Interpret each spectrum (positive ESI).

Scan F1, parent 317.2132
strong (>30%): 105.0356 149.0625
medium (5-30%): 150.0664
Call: Best ion formula, uncertain: C18H30NaO3+. Another ion of the same compound would help confirm this. Much of the strong signal is not assigned to this ion. Eluted at 5.7 min.

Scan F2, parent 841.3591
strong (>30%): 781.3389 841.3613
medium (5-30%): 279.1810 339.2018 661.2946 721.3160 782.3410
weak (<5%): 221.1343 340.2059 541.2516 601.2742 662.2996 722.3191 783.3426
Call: Losses from the precursor: C2H4O2 to 781.3389, C6H12O6 to 661.2946. Eluted at 5.7 min.

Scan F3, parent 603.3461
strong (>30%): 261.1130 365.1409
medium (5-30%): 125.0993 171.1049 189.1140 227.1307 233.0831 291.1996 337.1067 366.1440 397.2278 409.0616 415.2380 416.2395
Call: Best ion formula, uncertain: C30H51O12+. Eluted at 5.9 min.
Annotated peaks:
  m/z 189.1140 C9H17O4+
  m/z 227.1307 C12H19O4+
  m/z 233.0831 C13H13O4+
  m/z 261.1130 C15H17O4+
  m/z 365.1409 C15H25O10+
  m/z 415.2380 C21H35O8+

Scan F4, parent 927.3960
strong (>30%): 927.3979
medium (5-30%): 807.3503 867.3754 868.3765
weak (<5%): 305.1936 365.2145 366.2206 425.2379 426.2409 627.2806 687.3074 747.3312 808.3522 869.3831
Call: Losses from the precursor: C2H4O2 to 867.3754, C6H12O6 to 747.3312. Eluted at 5.9 min.

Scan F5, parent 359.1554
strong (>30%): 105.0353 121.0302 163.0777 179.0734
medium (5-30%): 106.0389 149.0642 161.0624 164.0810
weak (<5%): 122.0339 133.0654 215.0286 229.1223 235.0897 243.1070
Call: Ranked ion formulas (unconfirmed): C18H23N4O2S+ (100% of fragment height). Eluted at 5.9 min.

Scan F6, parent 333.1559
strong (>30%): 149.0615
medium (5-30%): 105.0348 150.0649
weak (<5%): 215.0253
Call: Ranked ion formulas (unconfirmed): C16H21N4O4+ (81% of fragment height). Eluted at 6.0 min.

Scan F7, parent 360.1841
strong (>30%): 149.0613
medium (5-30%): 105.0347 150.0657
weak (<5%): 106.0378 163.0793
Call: Best ion formula, uncertain: C20H26NO5+. Confidence 0.53. Eluted at 6.0 min.
Annotated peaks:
  m/z 105.0347 C7H5O+
  m/z 149.0613 C9H9O2+

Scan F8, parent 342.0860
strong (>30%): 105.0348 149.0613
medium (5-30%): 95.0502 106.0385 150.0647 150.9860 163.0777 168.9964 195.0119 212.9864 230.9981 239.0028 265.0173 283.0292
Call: Ranked ion formulas (unconfirmed): C10H21N3O6PS+ (100% of fragment height); C11H21ClN3O5S+ (100% of fragment height). Eluted at 6.0 min.

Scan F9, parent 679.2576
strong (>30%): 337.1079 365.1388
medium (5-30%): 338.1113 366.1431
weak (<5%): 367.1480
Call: Ranked ion formulas (unconfirmed): C33H43O15+ (92% of fragment height); C31H44NaO15+ (92% of fragment height). Eluted at 6.2 min.

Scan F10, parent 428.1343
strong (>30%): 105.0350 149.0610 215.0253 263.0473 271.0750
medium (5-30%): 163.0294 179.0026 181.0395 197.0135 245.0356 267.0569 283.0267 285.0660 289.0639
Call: No annotation. Eluted at 6.2 min.

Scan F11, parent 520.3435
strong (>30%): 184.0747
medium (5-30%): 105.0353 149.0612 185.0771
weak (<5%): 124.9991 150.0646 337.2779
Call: Likely formula C26H50NO7P ([M+H]+, ion C26H51NO7P+). Likely class: Glycerophospholipids. Confidence 0.87. Eluted at 6.2 min.
Annotated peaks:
  m/z 105.0353 C7H5O+
  m/z 124.9991 C2H6O4P+
  m/z 149.0612 C9H9O2+

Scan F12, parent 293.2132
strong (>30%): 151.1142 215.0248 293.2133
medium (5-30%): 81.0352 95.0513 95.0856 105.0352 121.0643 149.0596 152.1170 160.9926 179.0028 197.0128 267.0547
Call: The ion is C18H29O3+. A better scan would help confirm this. Much of the strong signal is not assigned to this ion. Eluted at 6.3 min.

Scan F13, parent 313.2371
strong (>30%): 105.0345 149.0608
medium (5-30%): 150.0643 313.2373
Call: Ranked ion formulas (unconfirmed): C18H33O4+ (67% of fragment height). If right, neutral C18H32O4, [M+H]+. If C18H33O4+: assigned ions: 149.0608 C9H9O2+, 105.0345 C7H5O+. Eluted at 6.3 min.

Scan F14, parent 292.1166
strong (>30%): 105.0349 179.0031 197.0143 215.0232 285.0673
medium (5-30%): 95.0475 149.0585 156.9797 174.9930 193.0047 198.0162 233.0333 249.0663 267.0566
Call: Unknown. Eluted at 6.3 min.

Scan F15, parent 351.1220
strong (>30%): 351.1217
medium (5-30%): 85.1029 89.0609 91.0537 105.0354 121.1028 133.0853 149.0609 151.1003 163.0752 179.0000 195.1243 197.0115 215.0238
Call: The ion is C21H19O5+. A better scan would help confirm this. Eluted at 6.4 min.

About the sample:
Species: Homo sapiens
Instrument: maXis
Preparation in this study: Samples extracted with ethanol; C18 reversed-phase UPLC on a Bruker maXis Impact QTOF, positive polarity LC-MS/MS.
Clinical group: healthy late preterm infant
Method: C18 RP-UPLC maXis Impact positive mode
Material: oral cavity swab
